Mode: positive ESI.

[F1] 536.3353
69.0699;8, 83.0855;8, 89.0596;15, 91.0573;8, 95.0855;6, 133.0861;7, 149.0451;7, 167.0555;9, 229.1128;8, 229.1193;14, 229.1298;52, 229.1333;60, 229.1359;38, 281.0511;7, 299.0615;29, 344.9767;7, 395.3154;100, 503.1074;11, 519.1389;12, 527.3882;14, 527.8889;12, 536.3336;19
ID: Losses from the precursor: C2H8NO4P to 395.3154. Low-mass fragments fit 133.0861 C6H13O3+, 95.0855 C7H11+, 89.0596 C4H9O2+, 83.0855 C6H11+, 69.0699 C5H9+. CE 30.

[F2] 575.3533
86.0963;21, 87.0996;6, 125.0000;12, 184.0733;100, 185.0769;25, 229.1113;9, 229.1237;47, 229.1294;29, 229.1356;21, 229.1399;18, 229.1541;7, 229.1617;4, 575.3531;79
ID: Ion formula probably C29H53NO8P+. CE 30.

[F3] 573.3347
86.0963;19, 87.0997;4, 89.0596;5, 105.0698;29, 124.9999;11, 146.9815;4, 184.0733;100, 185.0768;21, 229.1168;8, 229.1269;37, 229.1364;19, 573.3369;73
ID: Low-mass fragments fit 105.0698 C8H9+, 89.0596 C4H9O2+, 86.0963 C5H12N+. CE 30.

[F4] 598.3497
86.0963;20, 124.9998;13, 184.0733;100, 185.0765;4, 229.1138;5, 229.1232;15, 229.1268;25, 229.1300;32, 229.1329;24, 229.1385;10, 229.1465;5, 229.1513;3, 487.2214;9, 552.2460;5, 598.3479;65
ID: Ion formula probably C31H53NO8P+. CE 30.
Peaks: 86.0963 C5H12N+; 124.9998 C2H6O4P+; 184.0733 C5H15NO4P+; 598.3479 precursor

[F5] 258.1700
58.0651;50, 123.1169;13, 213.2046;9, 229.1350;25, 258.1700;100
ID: Ion formula probably C13H24NO4+. CE 30.
Peaks: 58.0651 C3H8N+; 123.1169 C9H15+; 258.1700 precursor
Structure candidates for C13H23NO4 [M+H]+, most likely first: 4-oxo-4-(2,2,6,6-tetramethylpiperidin-4-yl)oxybutanoic acid, CC1(C)CC(OC(=O)CCC(=O)O)CC(C)(C)N1: 0.08; C=CCN(C(=O)OC(C)(C)C)C(=O)OC(C)(C)C: 0.04; none of these: 0.88

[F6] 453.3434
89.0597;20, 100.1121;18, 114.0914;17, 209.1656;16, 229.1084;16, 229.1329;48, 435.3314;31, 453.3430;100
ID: Ion formula probably C24H45N4O4+. CE 30.
Peaks: 100.1121 C6H14N+; 114.0914 C6H12NO+; 209.1656 C12H21N2O+; 435.3314 C24H43N4O3+ (loss of H2O); 453.3430 precursor

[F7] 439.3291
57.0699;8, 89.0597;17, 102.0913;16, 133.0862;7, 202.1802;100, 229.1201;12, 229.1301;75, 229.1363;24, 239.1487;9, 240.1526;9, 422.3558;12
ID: Low-mass fragments fit 133.0862 C6H13O3+, 102.0913 C5H12NO+, 89.0597 C4H9O2+, 57.0699 C4H9+. CE 30.

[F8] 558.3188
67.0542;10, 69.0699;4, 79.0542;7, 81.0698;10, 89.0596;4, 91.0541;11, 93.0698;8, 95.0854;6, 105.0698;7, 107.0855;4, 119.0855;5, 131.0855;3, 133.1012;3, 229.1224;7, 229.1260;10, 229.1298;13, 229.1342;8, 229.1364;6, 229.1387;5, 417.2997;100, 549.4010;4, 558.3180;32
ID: Ion C28H49NO8P+, likely [M+H]+ of C28H48NO8P; structure open. Likely class: Glycerophospholipids. CE 30.
Peaks: 67.0542 C5H7+; 79.0542 C6H7+; 81.0698 C6H9+; 91.0541 C7H7+; 93.0698 C7H9+; 95.0854 C7H11+; 105.0698 C8H9+; 119.0855 C9H11+; 417.2997 C26H41O4+; 558.3180 precursor

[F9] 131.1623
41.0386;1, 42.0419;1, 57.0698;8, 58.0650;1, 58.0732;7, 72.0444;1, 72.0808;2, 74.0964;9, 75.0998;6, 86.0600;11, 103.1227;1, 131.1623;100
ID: Losses from the precursor: C4H8 to 75.0998. CE 30.

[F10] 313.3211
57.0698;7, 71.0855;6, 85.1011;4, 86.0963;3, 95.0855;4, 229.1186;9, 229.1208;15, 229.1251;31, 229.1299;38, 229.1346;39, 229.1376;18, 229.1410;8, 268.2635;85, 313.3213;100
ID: Ion C19H41N2O+, likely [M+H]+ of C19H40N2O; structure open. CE 30.

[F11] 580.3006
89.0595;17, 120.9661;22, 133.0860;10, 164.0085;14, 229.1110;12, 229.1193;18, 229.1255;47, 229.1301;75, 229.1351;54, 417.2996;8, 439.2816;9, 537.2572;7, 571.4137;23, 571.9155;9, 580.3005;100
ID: Ion formula probably C28H48NNaO8P+. CE 30.
Peaks: 164.0085 C2H8NNaO4P+; 417.2996 C26H41O4+; 537.2572 C26H43NaO8P+ (loss of C2H5N); 580.3005 precursor

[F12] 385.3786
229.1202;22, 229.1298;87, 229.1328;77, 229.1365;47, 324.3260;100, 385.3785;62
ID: Ion formula probably C23H49N2O2+. Much of the strong signal is not assigned to this ion. CE 30.

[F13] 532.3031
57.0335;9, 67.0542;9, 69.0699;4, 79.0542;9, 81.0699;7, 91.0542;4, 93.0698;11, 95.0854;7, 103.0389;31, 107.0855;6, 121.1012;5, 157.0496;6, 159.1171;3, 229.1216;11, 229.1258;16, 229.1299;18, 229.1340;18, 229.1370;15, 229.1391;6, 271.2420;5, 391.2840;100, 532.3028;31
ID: Ion formula probably C26H47NO8P+. CE 30.
Peaks: 57.0335 C3H5O+; 67.0542 C5H7+; 69.0699 C5H9+; 79.0542 C6H7+; 81.0699 C6H9+; 91.0542 C7H7+; 93.0698 C7H9+; 95.0854 C7H11+; 103.0389 C4H7O3+; 107.0855 C8H11+; 121.1012 C9H13+; 157.0496 C7H9O4+; 271.2420 C20H31+; 391.2840 C24H39O4+; 532.3028 precursor

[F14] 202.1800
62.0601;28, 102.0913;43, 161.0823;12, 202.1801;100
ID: Tentatively 4-Hydroxy-1-(2-hydroxyethyl)-2,2,6,6-tetramethylpiperidine, CC1(C)CC(O)CC(C)(C)N1CCO (C11H23NO2, [M+H]+). CE 30.
Peaks: 62.0601 C2H8NO+; 102.0913 C5H12NO+; 202.1801 precursor
Structure candidates for C11H23NO2 [M+H]+, most likely first: 4-Hydroxy-1-(2-hydroxyethyl)-2,2,6,6-tetramethylpiperidine, CC1(C)CC(O)CC(C)(C)N1CCO: 0.60; none of these: 0.40

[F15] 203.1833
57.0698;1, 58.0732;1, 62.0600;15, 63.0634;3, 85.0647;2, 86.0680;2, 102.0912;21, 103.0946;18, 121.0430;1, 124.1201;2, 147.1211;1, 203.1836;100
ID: Tentatively 4-Hydroxy-1-(2-hydroxyethyl)-2,2,6,6-tetramethylpiperidine, CC1(C)CC(O)CC(C)(C)N1CCO (C11H23NO2, [M+H]+). What was isolated is the M+1 isotope of that ion. CE 30.

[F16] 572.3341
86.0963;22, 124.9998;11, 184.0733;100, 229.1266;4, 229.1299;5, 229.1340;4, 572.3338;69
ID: Ion formula probably C27H52NNaO8P+. This ion alone may not settle the call. CE 30.
Peaks: 86.0963 C5H12N+; 572.3338 precursor

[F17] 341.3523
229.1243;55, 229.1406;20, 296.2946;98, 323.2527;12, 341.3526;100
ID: Ion C21H45N2O+, likely [M+H]+ of C21H44N2O; structure open. Likely class: Fatty Acyls. CE 30.
Peaks: 296.2946 C19H38NO+ (loss of C2H7N); 341.3526 precursor
Structure candidates for C21H44N2O [M+H]+, most likely first: N-[3-(dimethylamino)propyl]hexadecanamide, CCCCCCCCCCCCCCCC(=O)NCCCN(C)C: 0.43; N-[2-(dimethylamino)ethyl]heptadecanamide, CCCCCCCCCCCCCCCCC(=O)NCCN(C)C: 0.05; none of these: 0.52

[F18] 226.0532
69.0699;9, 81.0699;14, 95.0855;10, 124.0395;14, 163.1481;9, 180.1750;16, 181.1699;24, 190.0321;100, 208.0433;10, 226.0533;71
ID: Losses from the precursor: H2O to 208.0433, 2 H2O to 190.0321. Tentative formulas, best first: C10H12NO3S+ 0.87. The first would be C10H11NO3S as [M+H]+. Under C10H12NO3S+: peaks explained: 208.0433 C10H10NO2S+, 190.0321 C10H8NOS+, 124.0395 C6H6NO2+, 95.0855 C7H11+, 81.0699 C6H9+, 69.0699 C5H9+. CE 30.

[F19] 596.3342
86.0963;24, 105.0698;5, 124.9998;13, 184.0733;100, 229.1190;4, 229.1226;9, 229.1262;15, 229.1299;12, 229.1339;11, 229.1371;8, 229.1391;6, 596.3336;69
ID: Ion formula probably C29H52NNaO8P+. This ion alone may not settle the call. CE 30.
Peaks: 86.0963 C5H12N+; 105.0698 C8H9+; 596.3336 precursor

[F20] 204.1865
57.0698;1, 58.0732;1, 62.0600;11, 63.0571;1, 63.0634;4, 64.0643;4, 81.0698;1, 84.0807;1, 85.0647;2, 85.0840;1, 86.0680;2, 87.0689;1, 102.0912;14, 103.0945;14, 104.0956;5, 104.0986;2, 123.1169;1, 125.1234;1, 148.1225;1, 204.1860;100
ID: Composition C11H24NO2+; not identified further. What was isolated is the M+2 isotope of that ion. CE 30.

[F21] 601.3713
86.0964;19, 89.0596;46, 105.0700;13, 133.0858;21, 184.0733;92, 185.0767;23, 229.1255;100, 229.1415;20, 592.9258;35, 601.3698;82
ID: Ion formula probably C31H55NO8P+. What was isolated is the M+1 isotope of that ion. CE 30.

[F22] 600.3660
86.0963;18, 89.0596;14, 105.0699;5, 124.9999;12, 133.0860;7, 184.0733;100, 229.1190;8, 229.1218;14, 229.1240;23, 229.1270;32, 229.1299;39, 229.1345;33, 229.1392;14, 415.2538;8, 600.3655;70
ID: Ion C31H55NO8P+, likely [M+H]+ of C31H54NO8P; structure open. CE 30.
Peaks: 86.0963 C5H12N+; 105.0699 C8H9+; 124.9999 C2H6O4P+; 184.0733 C5H15NO4P+; 600.3655 precursor
